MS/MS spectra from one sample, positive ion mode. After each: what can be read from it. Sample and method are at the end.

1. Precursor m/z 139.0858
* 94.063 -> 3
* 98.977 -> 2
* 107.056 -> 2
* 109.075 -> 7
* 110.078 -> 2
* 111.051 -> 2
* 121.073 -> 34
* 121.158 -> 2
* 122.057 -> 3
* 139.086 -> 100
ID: Composition C7H11N2O+; not identified further. A better scan would help confirm this. Observed at 3.4 min.

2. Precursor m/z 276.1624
* 104.053 -> 48 [C4H10NS+ (loss of C9H16O3)]
* 115.055 -> 14
* 120.078 -> 11
* 133.032 -> 22 [C5H9O2S+ (loss of C8H17NO)]
* 150.057 -> 100 [C5H12NO2S+ (loss of C8H14O)]
* 228.161 -> 22
* 229.139 -> 12
* 229.162 -> 14
* 274.277 -> 37
* 276.159 -> 11 [C13H26NO3S+ (precursor)]
ID: Likely Met-C8:0, CCCCCCCC(=O)NC(CCSC)C(=O)O (C13H25NO3S, [M+H]+). Likely class: Carboxylic acids and derivatives. Observed at 3.4 min.
Possible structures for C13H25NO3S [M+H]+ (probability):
Met-C8:0, CCCCCCCC(=O)NC(CCSC)C(=O)O: 0.74
something else: 0.26

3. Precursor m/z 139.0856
* 95.067 -> 3
* 96.045 -> 4 [C5H6NO+ (loss of C2H5N)]
* 96.082 -> 4
* 109.052 -> 3
* 109.075 -> 24 [C6H9N2+ (loss of CH2O)]
* 121.075 -> 39 [C7H9N2+ (loss of H2O)]
* 122.072 -> 3
* 122.085 -> 3
* 123.089 -> 2
* 139.087 -> 100 [C7H11N2O+ (precursor)]
ID: C7H11N2O+; most likely C7H10N2O as [M+H]+. No structure assigned. Observed at 3.5 min.
Possible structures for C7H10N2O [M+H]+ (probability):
2-(3-methylpyrazin-2-yl)ethanol, Cc1nccnc1CCO: 0.22
2-(6-methylpyrazin-2-yl)ethanol, Cc1cncc(CCO)n1: 0.21
2-(5-methylpyrazin-2-yl)ethanol, Cc1cnc(CCO)cn1: 0.05
3-(2-methyl-1H-imidazol-5-yl)prop-2-en-1-ol, Cc1ncc(C=CCO)[nH]1: 0.03
something else: 0.49

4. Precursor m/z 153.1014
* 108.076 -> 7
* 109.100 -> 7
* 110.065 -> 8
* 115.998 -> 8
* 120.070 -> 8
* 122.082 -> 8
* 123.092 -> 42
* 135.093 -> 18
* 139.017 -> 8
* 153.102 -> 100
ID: Composition C8H13N2O+; not identified further. A better scan would help confirm this. Observed at 3.5 min.

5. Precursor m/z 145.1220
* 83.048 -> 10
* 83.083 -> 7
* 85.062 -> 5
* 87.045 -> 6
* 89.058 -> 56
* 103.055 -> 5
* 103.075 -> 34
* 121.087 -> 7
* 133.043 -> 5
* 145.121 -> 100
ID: Composition C8H17O2+; not identified further. A better scan would help confirm this. Observed at 3.5 min.

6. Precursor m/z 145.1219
* 75.045 -> 11
* 83.050 -> 8 [C5H7O+ (loss of C3H10O)]
* 89.059 -> 50
* 97.061 -> 5
* 101.059 -> 9 [C5H9O2+ (loss of C3H8)]
* 103.076 -> 36 [C5H11O2+ (loss of C3H6)]
* 107.069 -> 6
* 109.099 -> 6
* 122.018 -> 6
* 145.123 -> 100 [C8H17O2+ (precursor)]
ID: C8H17O2+; most likely C8H16O2 as [M+H]+. No structure assigned. Likely class: Fatty Acyls. A better scan would help confirm this. Observed at 3.5 min.
Possible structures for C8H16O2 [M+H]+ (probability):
octanoate, CCCCCCCC(=O)O: 0.41
6-Methylheptanoic acid, CC(C)CCCCC(=O)O: 0.08
Methyl heptanoate, CCCCCCC(=O)OC: 0.05
2-Methylheptanoic acid, CCCCCC(C)C(=O)O: 0.04
5-Methylheptanoic acid, CCC(C)CCCC(=O)O: 0.04
something else: 0.38

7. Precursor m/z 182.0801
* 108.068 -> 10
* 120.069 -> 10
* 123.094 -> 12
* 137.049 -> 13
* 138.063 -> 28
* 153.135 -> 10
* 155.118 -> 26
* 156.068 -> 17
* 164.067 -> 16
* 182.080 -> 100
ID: Ion formula probably C9H12NO3+. A better scan would help confirm this. Observed at 3.5 min.

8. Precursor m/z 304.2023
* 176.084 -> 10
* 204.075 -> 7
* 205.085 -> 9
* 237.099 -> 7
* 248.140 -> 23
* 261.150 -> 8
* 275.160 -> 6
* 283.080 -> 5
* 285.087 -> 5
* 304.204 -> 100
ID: Unassigned. Observed at 3.5 min.

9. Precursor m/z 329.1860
* 94.028 -> 3
* 120.046 -> 4
* 148.075 -> 100 [C9H10NO+ (loss of C10H15NO2)]
* 149.076 -> 7
* 208.097 -> 51 [C11H14NO3+ (loss of C8H11N)]
* 209.101 -> 3
* 329.186 -> 89 [C19H25N2O3+ (precursor)]
ID: Ion formula probably C19H25N2O3+. Observed at 3.5 min.

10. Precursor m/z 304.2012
* 137.071 -> 2 [C7H9N2O+ (loss of C10H17NO)]
* 162.101 -> 4 [C9H12N3+ (loss of C8H14O2)]
* 177.087 -> 2
* 178.097 -> 3 [C9H12N3O+ (loss of C8H14O)]
* 190.096 -> 8 [C10H12N3O+ (loss of C7H14O)]
* 218.093 -> 7
* 219.097 -> 3
* 248.139 -> 30 [C13H18N3O2+ (loss of C4H8)]
* 275.158 -> 3
* 304.201 -> 100 [C17H26N3O2+ (precursor)]
ID: C17H26N3O2+; most likely C17H25N3O2 as [M+H]+. No structure assigned. Observed at 3.5 min.

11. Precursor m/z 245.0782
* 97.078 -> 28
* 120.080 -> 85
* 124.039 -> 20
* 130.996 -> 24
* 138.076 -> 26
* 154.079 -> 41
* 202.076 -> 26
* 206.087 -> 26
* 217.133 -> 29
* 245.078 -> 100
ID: No annotation. Observed at 3.5 min.

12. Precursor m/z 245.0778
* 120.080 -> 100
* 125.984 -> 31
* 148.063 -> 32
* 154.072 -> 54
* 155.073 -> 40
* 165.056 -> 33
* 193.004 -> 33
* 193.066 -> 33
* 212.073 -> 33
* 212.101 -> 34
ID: Unknown. Observed at 3.6 min.

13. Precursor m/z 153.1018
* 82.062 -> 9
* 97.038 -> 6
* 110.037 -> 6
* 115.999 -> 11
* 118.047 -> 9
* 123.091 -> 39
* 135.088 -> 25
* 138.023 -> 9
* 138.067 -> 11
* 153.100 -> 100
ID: C8H13N2O+; most likely C8H12N2O as [M+H]+. No structure assigned. Observed at 3.6 min.

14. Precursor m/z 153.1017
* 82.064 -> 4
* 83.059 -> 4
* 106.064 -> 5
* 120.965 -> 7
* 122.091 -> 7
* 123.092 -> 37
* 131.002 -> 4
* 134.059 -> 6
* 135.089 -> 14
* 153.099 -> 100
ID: Fragments with one fitting formula: 123.092 C7H11N2+, 82.064 C5H8N+. Observed at 3.6 min.

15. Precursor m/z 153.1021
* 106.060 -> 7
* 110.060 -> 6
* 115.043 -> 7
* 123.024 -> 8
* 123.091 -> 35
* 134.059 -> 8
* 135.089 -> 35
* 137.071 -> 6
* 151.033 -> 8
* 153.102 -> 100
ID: C8H13N2O+; most likely C8H12N2O as [M+H]+. No structure assigned. Observed at 3.6 min.

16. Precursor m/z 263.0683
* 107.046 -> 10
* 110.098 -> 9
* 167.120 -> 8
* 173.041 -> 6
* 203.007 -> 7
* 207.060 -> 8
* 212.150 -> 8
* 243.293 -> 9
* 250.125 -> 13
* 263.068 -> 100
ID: Composition C15H12NaO3+; not identified further. Another ion of the same compound would help confirm this. Observed at 3.6 min.

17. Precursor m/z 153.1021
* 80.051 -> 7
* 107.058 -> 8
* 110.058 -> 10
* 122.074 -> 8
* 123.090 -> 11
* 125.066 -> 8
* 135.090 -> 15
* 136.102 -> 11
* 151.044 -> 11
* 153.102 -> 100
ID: C8H13N2O+; most likely C8H12N2O as [M+H]+. No structure assigned. Observed at 3.6 min.

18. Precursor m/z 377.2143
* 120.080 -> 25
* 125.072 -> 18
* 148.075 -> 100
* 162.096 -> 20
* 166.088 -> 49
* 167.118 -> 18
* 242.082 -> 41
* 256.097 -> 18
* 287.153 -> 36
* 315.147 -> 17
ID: Fragments with one fitting formula: 167.118 C9H15N2O+, 120.080 C8H10N+. Observed at 3.6 min.

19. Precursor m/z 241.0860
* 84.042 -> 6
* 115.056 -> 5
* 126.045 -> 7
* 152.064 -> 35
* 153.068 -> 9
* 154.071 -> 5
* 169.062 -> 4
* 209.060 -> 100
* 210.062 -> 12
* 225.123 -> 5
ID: Ion formula probably C15H13O3+. A better scan would help confirm this. Observed at 3.6 min.

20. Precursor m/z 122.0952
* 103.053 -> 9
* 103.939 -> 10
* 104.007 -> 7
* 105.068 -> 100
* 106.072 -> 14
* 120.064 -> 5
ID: Losses from the precursor: NH3 to 105.068. Observed at 3.6 min.

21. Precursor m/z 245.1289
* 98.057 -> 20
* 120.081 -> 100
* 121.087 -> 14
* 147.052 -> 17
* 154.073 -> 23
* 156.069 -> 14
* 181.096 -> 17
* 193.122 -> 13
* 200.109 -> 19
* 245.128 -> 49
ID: Tentatively cyclo(L-Phe-D-Pro), O=C1NC(Cc2ccccc2)C(=O)N2CCCC12 or a related isomer (C14H16N2O2, [M+H]+). Observed at 3.7 min.

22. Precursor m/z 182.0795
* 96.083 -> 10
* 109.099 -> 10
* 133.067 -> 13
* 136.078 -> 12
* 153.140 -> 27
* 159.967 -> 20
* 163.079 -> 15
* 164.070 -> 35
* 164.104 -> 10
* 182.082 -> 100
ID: No annotation. Observed at 3.8 min.

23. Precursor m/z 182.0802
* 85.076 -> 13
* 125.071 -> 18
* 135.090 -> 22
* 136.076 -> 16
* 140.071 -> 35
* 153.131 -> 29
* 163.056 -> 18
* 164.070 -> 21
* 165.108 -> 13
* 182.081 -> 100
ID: Ion formula probably C9H12NO3+. A better scan would help confirm this. Observed at 3.8 min.

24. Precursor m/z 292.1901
* 120.079 -> 100 [C8H10N+ (loss of C9H16O3)]
* 121.083 -> 16
* 127.110 -> 8 [C8H15O+ (loss of C9H11NO2)]
* 149.056 -> 3
* 166.086 -> 92 [C9H12NO2+ (loss of C8H14O)]
* 167.092 -> 8
* 292.190 -> 5 [C17H26NO3+ (precursor)]
ID: C17H26NO3+; most likely C17H25NO3 as [M+H]+. No structure assigned. A better scan would help confirm this. Observed at 3.8 min.
Possible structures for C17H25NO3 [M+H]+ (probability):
Phe-C8:0, CCCCCCCC(=O)NC(Cc1ccccc1)C(=O)O: 0.15
CC(C)CCCCC(=O)NC(Cc1ccccc1)C(=O)O (in silico): 0.03
something else: 0.82

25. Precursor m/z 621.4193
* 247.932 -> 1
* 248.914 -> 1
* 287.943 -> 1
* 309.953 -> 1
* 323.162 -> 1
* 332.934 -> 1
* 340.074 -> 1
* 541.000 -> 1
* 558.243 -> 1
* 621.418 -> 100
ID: Ion formula probably C30H62NaO11+. Another ion of the same compound would help confirm this. Observed at 3.8 min.

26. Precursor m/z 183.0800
* 105.032 -> 60 [C7H5O+ (loss of C6H6)]
* 106.035 -> 12
* 119.959 -> 4
* 128.066 -> 4
* 140.072 -> 5
* 155.119 -> 4
* 164.073 -> 12
* 167.142 -> 7
* 169.058 -> 5
* 183.080 -> 100 [C13H11O+ (precursor)]
ID: Tentatively Benzophenone, O=C(c1ccccc1)c1ccccc1 (C13H10O, [M+H]+). Likely class: Benzene and substituted derivatives. Observed at 3.8 min.
Possible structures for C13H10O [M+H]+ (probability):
Benzophenone, O=C(c1ccccc1)c1ccccc1: 0.60
something else: 0.40

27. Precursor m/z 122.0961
* 103.052 -> 10
* 105.069 -> 100 [C8H9+ (loss of NH3)]
* 106.033 -> 7
* 106.071 -> 35
* 112.038 -> 10
* 122.096 -> 48 [C8H12N+ (precursor)]
ID: Composition C8H12N+; not identified further. Likely class: Benzene and substituted derivatives. A better scan would help confirm this. Observed at 3.8 min.

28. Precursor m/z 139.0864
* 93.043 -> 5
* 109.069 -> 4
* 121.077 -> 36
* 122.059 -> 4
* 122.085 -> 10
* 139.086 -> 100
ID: Ion formula probably C7H11N2O+. A better scan would help confirm this. Observed at 4.0 min.

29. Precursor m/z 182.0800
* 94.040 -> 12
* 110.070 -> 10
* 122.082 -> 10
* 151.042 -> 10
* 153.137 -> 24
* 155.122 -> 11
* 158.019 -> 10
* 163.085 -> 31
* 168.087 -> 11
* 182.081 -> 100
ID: Ion formula probably C9H12NO3+. A better scan would help confirm this. Observed at 4.0 min.

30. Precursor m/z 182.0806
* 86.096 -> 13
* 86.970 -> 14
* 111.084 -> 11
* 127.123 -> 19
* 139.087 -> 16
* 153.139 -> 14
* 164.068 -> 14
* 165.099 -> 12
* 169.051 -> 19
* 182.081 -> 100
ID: Ion formula probably C9H12NO3+. A better scan would help confirm this. Observed at 4.0 min.

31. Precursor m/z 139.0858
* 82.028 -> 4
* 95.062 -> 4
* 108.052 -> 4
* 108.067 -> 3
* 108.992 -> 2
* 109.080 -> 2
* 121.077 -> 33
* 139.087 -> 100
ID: Composition C7H11N2O+; not identified further. A better scan would help confirm this. Observed at 4.0 min.

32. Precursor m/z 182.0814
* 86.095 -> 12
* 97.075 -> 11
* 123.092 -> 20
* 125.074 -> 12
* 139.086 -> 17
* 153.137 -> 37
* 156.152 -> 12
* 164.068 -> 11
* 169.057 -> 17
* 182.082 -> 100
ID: No annotation. Observed at 4.0 min.

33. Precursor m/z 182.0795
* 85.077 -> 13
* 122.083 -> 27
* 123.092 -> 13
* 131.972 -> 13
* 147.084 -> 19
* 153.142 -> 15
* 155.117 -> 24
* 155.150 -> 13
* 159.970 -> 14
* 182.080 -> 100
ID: No annotation. Observed at 4.1 min.

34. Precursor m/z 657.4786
* 101.095 -> 5 [C6H13O+]
* 115.073 -> 4
* 117.090 -> 100 [C6H13O2+]
* 118.093 -> 5
* 175.132 -> 36 [C9H19O3+]
* 178.140 -> 4
* 233.175 -> 26 [C12H25O4+]
* 309.241 -> 4 [C19H33O3+]
* 395.223 -> 4
* 655.797 -> 4
ID: Likely PPG (11), CC(O)COC(C)COC(C)COC(C)COC(C)COC(C)COC(C)COC(C)COC(C)COC(C)COC(C)CO (C33H68O12, [M+H]+). Likely class: Organooxygen compounds. Observed at 4.1 min.
Possible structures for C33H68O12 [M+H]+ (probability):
PPG (11), CC(O)COC(C)COC(C)COC(C)COC(C)COC(C)COC(C)COC(C)COC(C)COC(C)COC(C)CO: 0.83
something else: 0.17

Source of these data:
Species: Escherichia coli
Instrument: maXis 4G
Preparation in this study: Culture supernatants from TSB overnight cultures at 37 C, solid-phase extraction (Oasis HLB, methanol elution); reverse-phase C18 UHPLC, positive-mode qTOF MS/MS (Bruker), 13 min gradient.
Material: culture supernatant
Medium: tryptic soy broth
Extract: solid-phase extraction, methanol eluate
Title: AMG Bloom Attack
MassIVE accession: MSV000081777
